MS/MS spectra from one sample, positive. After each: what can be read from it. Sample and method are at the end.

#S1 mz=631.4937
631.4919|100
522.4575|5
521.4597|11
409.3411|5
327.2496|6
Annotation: Best ion formula, uncertain: C37H68NaO6+. This scan alone may not settle the call. Elutes at 12.5 min.

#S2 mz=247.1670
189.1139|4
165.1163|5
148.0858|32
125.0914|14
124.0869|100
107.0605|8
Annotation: Main product ions: 189.1139 C10H13N4+, 124.0869 C6H10N3+, 107.0605 C6H7N2+. Best ion formula, uncertain: C12H19N6+. (p = 0.74). Elutes at 13.1 min.

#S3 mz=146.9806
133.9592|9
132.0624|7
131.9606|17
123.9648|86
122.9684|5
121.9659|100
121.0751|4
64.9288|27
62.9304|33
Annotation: Likely inorganic or metal-containing ion. (p = 0.80). Elutes at 13.2 min.

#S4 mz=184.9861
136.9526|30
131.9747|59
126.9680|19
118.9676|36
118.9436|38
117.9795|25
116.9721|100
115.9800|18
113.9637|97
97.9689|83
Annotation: Likely inorganic or metal-containing ion. This scan alone may not settle the call. (p = 0.75). Elutes at 13.3 min.

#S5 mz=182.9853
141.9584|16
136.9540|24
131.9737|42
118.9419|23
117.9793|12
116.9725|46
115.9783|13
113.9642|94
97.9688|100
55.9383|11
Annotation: Likely inorganic or metal-containing ion. (p = 0.80). Elutes at 13.3 min.

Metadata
Source given for the study: food metagenome
Instrument: maXis
Material: food and beverage
Method: C18 RP-UHPLC, Bruker maXis Impact Q-TOF, positive mode LC-MS/MS
Extract: ethanol
Data set: Global Foodomics dataset 3500
Tags: food
